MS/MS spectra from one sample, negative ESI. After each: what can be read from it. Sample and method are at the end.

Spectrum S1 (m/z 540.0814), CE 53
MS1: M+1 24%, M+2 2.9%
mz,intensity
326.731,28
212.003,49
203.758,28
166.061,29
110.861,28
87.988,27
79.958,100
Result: Likely inorganic or metal-containing ion. Retention 4.5 min.

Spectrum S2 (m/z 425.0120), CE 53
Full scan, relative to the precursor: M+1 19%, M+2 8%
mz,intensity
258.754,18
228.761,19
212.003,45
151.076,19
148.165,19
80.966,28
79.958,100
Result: Tentative composition C16H13N2O8S2-. Retention 4.5 min.
Peaks:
  m/z 80.966 HO3S-
  m/z 212.003 C8H6NO4S-

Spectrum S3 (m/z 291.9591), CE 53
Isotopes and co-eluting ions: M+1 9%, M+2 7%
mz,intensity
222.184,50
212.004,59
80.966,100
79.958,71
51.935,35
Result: Likely inorganic or metal-containing ion. Retention 4.6 min.

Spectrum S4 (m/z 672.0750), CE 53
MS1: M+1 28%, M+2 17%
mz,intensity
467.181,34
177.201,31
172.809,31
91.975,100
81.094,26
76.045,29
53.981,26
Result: Likely inorganic or metal-containing ion. This scan alone may not settle the call. Retention 4.6 min.

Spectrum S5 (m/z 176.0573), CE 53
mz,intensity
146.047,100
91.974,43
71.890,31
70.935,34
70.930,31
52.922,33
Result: Tentative composition C7H6N5O-. This scan alone may not settle the call. Much of the strong signal is not assigned to this ion. The spectrum may be mixed. Retention 4.4 min.

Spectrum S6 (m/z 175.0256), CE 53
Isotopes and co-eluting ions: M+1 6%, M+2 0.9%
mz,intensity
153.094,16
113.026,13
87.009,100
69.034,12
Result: Tentative composition C6H7O6-. Retention 4.6 min.
Peaks:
  m/z 69.034 C4H5O-
  m/z 87.009 C3H3O3- loss of C3H4O3

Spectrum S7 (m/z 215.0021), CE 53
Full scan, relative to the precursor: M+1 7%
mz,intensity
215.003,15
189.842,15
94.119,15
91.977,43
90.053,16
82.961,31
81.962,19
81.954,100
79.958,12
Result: Likely inorganic or metal-containing ion. Retention 4.6 min.

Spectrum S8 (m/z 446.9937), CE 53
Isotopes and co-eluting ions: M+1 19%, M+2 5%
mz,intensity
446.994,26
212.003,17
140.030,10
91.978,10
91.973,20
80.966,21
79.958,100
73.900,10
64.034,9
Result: Likely inorganic or metal-containing ion. Retention 4.5 min.

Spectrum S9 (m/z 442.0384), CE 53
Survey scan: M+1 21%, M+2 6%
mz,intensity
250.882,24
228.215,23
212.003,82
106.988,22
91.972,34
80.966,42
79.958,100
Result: Likely inorganic or metal-containing ion. Retention 4.6 min.

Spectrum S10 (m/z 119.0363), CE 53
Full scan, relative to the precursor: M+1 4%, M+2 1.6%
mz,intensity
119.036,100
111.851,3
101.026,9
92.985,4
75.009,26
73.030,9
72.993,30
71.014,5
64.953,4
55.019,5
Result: Neutral losses: H2O to 101.026. Retention 4.6 min.

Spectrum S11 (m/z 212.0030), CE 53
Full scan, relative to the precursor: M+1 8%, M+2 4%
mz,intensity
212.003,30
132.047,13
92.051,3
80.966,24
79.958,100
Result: Likely inorganic or metal-containing ion. Retention 4.5 min.

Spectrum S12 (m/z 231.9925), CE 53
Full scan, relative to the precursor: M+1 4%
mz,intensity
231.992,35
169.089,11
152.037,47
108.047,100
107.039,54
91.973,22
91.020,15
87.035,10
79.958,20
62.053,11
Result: C7H6NO6S-; most likely C7H7NO6S as [M-H]-. No structure assigned. Retention 4.5 min.
Peaks:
  m/z 107.039 C6H5NO-•
  m/z 152.037 C7H6NO3- loss of SO3
  m/z 231.992 C7H6NO6S- precursor
Chance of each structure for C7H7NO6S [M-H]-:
  0.06 Nc1cc(C(=O)O)ccc1OS(=O)(=O)O (in silico)
  0.06 3-amino-2-hydroxy-5-sulfobenzoic acid, Nc1cc(S(=O)(=O)O)cc(C(=O)O)c1O
  0.06 Nc1ccc(C(=O)O)cc1OS(=O)(=O)O (in silico)
  0.82 none of these

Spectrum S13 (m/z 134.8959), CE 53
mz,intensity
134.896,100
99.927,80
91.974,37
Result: Likely inorganic or metal-containing ion. This scan alone may not settle the call. Retention 4.6 min.

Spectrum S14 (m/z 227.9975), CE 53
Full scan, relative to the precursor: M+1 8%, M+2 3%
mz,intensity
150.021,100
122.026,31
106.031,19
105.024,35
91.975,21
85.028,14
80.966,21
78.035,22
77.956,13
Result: Likely inorganic or metal-containing ion. This scan alone may not settle the call. Retention 4.6 min.

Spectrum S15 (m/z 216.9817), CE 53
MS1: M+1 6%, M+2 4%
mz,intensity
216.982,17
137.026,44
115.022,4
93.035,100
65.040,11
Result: Tentative composition C7H5O6S-. Class: Organic sulfuric acids and derivatives. Retention 4.5 min.
Peaks:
  m/z 65.040 C5H5-
  m/z 93.035 C6H5O-
  m/z 137.026 C7H5O3- loss of SO3
  m/z 216.982 C7H5O6S- precursor
Chance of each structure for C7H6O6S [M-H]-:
  0.11 4-Hydroxybenzoic acid sulfate, O=C(O)c1ccc(OS(=O)(=O)O)cc1
  0.10 3-Hydroxybenzoic acid sulfate, O=C(O)c1cccc(OS(=O)(=O)O)c1
  0.79 none of these

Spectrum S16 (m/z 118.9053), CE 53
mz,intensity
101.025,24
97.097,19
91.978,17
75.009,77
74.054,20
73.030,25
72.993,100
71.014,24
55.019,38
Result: No annotation. The spectrum may be mixed. Retention 4.6 min.

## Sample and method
Organism or sample type: Rattus norvegicus
Acquired on: Thermo Q Exactive Orbitrap
Run details: material: serum; treatment: vehicle (saline); health: chronic social isolation (depression model); time: 3 weeks treatment; group: Chronic social isolation; chromatography: HILIC; SeQuant ZIC-HILIC (150 x 2.1mm,5um)
Dataset: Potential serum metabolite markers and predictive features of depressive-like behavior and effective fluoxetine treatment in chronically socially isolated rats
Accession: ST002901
